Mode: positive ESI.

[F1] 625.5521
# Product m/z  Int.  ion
70.0639  42.9  C4H8N+
114.0560  29.8  C5H8NO2+
115.0877  100.0  C5H11N2O+
309.2917  7.5  C19H37N2O+
333.2892  29.5  C21H37N2O+
ID: C37H73N2O5+; most likely C37H72N2O5 as [M+H]+. No structure assigned. Likely class: Carboxylic acids and derivatives. Retention 29.8 min.
Possible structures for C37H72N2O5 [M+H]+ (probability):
Ornithine-containing lipid, CC(C)CCCCCCCCCCCC(=O)OC(CCCCCCCCCCCC(C)C)CC(=O)NC(CCCN)C(=O)O: 0.11
5-amino-2-(7-docosanoyloxydecanoylamino)pentanoic acid, CCCCCCCCCCCCCCCCCCCCCC(=O)OC(CCC)CCCCCC(=O)NC(CCCN)C(=O)O: 0.04
5-amino-2-(9-undecanoyloxyhenicosanoylamino)pentanoic acid, CCCCCCCCCCCCC(CCCCCCCC(=O)NC(CCCN)C(=O)O)OC(=O)CCCCCCCCCC: 0.04
5-amino-2-(9-decanoyloxydocosanoylamino)pentanoic acid, CCCCCCCCCCCCCC(CCCCCCCC(=O)NC(CCCN)C(=O)O)OC(=O)CCCCCCCCC: 0.03
CCCCCCCCCCCCCC(=O)OC(CCCCCCCCC)CCCCCCCC(=O)NC(CCCN)C(=O)O: 0.03
not listed: 0.75

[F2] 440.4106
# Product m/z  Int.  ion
57.0708  41.2  C4H9+
102.0945  4.0
105.0320  30.9  C7H5O+
128.1014  6.3
169.1906  11.8
283.2617  100.0  C18H35O2+ loss of C9H19NO
284.2489  8.3
340.3206  61.9  C21H42NO2+ loss of C6H12O
340.9456  6.2
366.3294  20.7
ID: Ion formula probably C27H54NO3+. Retention 29.9 min.

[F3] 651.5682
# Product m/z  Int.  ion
70.0640  32.3  C4H8N+
84.0803  42.3  C5H10N+
105.0676  10.6
115.0856  100.0  C5H11N2O+
116.0713  57.2  C5H10NO2+
133.0981  4.7  C5H13N2O2+
359.3056  7.5
377.3078  17.4  C24H41O3+
378.2786  4.1
432.1181  19.9
ID: Ion formula probably C39H75N2O5+. Retention 29.9 min.
Possible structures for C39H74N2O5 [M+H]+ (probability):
CCCCCCCCC=CCCCC(CCCCCCCC(=O)NC(CCCN)C(=O)O)OC(=O)CCCCCCCCCCC: 0.14
CCCCCCCCCCC=CCCCCCCCCCCCC(=O)OC(CCC)CCCCCC(=O)NC(CCCN)C(=O)O: 0.05
CCCCCCCCCC=CCCCCCCCCCC(=O)OC(CCCCCC)CCCCCC(=O)NC(CCCN)C(=O)O: 0.04
CCCCCCC=CCCCCCCCC(=O)OC(CCCCCCCCC)CCCCCCCC(=O)NC(CCCN)C(=O)O: 0.04
CCCCCCCCCCC=CCCCC(CCCCCCCC(=O)NC(CCCN)C(=O)O)OC(=O)CCCCCCCCC: 0.03
not listed: 0.70

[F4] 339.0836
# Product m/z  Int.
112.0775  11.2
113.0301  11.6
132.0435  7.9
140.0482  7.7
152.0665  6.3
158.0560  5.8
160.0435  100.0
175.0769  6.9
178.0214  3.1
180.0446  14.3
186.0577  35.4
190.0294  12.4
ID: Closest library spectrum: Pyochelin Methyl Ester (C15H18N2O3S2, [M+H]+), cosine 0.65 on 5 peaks; too weak to name it. Retention 29.9 min.

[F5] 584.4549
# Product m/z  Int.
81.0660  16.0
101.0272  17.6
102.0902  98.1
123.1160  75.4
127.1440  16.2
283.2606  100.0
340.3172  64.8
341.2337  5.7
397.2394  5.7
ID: Ranked ion formulas (unconfirmed): C33H62NO7+, score 0.33. Retention 30.0 min.

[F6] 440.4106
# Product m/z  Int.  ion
55.0542  3.0
62.0600  46.2  C2H8NO+
83.0855  28.8  C6H11+
102.0896  39.6  C5H12NO+
123.1172  25.7  C9H15+
283.2632  100.0  C18H35O2+ loss of C9H19NO
289.2554  3.2
300.2844  8.0
340.3280  39.2
340.7827  5.3
341.1565  3.1
342.8346  3.0
396.6914  5.7
ID: Ion formula probably C27H54NO3+. Retention 30.1 min.

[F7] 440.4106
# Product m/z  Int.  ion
62.0573  15.0
83.0842  3.5
84.0803  37.4  C5H10N+
85.0610  4.3
88.0754  35.2  C4H10NO+
102.0887  29.2
184.1861  3.6
283.2578  74.4
325.3237  3.6
340.3200  100.0  C21H42NO2+ loss of C6H12O
366.3500  5.2
ID: Ion formula probably C27H54NO3+. A better scan would help confirm this. Retention 30.1 min.

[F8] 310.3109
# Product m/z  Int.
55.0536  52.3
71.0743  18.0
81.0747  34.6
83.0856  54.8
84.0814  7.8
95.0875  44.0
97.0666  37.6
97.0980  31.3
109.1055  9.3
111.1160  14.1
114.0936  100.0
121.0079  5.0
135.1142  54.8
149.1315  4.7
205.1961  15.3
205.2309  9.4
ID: C20H40NO+; most likely C20H39NO as [M+H]+. No structure assigned. Much of the strong signal is not assigned to this ion. Retention 30.2 min.

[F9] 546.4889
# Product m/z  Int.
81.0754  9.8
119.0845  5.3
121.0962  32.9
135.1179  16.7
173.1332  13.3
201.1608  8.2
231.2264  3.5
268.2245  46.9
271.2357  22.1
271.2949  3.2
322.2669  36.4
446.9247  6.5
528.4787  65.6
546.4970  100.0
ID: Mass differences fit H2O to 528.4787. By mass alone: 135.1179 C10H15+. Retention 30.2 min.

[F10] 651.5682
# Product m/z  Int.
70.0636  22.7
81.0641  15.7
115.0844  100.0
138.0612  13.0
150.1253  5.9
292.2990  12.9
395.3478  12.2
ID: Ion formula C39H75N2O5+; adduct and structure open. A better scan would help confirm this. Retention 30.3 min.

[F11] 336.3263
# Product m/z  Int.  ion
55.0539  74.3  C4H7+
58.0686  36.7
67.0544  39.1  C5H7+
69.0703  100.0  C5H9+
73.0649  13.9  C4H9O+
81.0668  57.6
85.1003  16.7  C6H13+
91.0545  25.1  C7H7+
95.0863  24.4  C7H11+
109.0971  25.6
119.0851  40.8  C9H11+
123.1099  38.1
125.0980  17.0
125.1277  27.3
135.1117  38.1
153.1284  20.7  C10H17O+ loss of C12H25N
ID: Ion formula probably C22H42NO+. Retention 30.4 min.

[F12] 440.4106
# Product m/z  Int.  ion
57.0714  19.8  C4H9+
62.0608  27.7  C2H8NO+
283.2659  100.0  C18H35O2+ loss of C9H19NO
283.3281  29.0
300.2910  12.9  C18H38NO2+ loss of C9H16O
301.7034  15.3
340.3195  67.9  C21H42NO2+ loss of C6H12O
340.4048  54.6
341.0526  5.3
ID: C27H54NO3+; most likely C27H53NO3 as [M+H]+. No structure assigned. A better scan would help confirm this. Retention 30.7 min.
Possible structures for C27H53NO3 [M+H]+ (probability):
CCCCCCCCCCCCCCCC(=O)OCCN1C(C)(C)CC(O)CC1(C)C (in silico): 0.18
not listed: 0.82

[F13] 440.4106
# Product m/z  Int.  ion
62.0607  22.7  C2H8NO+
81.0713  5.9  C6H9+
102.0880  55.0
128.1002  23.4
283.2650  100.0  C18H35O2+ loss of C9H19NO
300.2939  22.4
340.3179  24.1  C21H42NO2+ loss of C6H12O
340.6624  4.3
340.8701  17.4
ID: C27H54NO3+; most likely C27H53NO3 as [M+H]+. No structure assigned. A better scan would help confirm this. Retention 30.7 min.
Possible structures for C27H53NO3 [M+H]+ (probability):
CCCCCCCCCCCCCCCC(=O)OCCN1C(C)(C)CC(O)CC1(C)C (in silico): 0.18
not listed: 0.82

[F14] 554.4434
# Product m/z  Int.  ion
57.0671  19.9
102.0915  100.0  C5H12NO+
115.0386  5.3  C5H7O3+
282.0440  10.6
300.2787  17.6
340.3235  92.8  C21H42NO2+
366.3418  11.1
ID: Ion formula C32H60NO6+; adduct and structure open. Likely class: Fatty Acyls. A better scan would help confirm this. Retention 30.7 min.

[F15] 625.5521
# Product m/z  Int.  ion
70.0661  12.4  C4H8N+
115.0877  100.0  C5H11N2O+
141.0647  22.9  C6H9N2O2+
351.3017  4.5  C21H39N2O2+
ID: Tentatively CCCCCCCCCCCCCCCC(=O)OC(CCCCCCCC)CCCCCCC(=O)NC(CCCN)C(=O)O or a related isomer (C37H72N2O5, [M+H]+). Likely class: Carboxylic acids and derivatives. Retention 30.7 min.
Possible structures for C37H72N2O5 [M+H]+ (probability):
CCCCCCCCCCCCCCCC(=O)OC(CCCCCCCC)CCCCCCC(=O)NC(CCCN)C(=O)O: 0.16
5-amino-2-(9-decanoyloxydocosanoylamino)pentanoic acid, CCCCCCCCCCCCCC(CCCCCCCC(=O)NC(CCCN)C(=O)O)OC(=O)CCCCCCCCC: 0.08
5-amino-2-(9-undecanoyloxyhenicosanoylamino)pentanoic acid, CCCCCCCCCCCCC(CCCCCCCC(=O)NC(CCCN)C(=O)O)OC(=O)CCCCCCCCCC: 0.08
5-amino-2-(9-dodecanoyloxyicosanoylamino)pentanoic acid, CCCCCCCCCCCC(=O)OC(CCCCCCCCCCC)CCCCCCCC(=O)NC(CCCN)C(=O)O: 0.07
5-amino-2-(9-tridecanoyloxynonadecanoylamino)pentanoic acid, CCCCCCCCCCCCC(=O)OC(CCCCCCCCCC)CCCCCCCC(=O)NC(CCCN)C(=O)O: 0.07
not listed: 0.54

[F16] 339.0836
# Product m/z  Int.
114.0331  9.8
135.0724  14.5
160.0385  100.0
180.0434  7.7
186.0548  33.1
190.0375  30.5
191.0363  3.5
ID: Ranked ion formulas (unconfirmed): C11H19N2O8S+, score 0.10. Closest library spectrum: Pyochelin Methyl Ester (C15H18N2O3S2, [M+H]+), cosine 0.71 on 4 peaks; too weak to name it. Retention 30.8 min.

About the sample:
Organism: Streptomyces sp.
MS platform: 6530A Q-TOF LC/MS
Latitude and longitude as deposited: 18.06 N, 89.48 W
Dataset: Mexican Actinobacterial Isolates
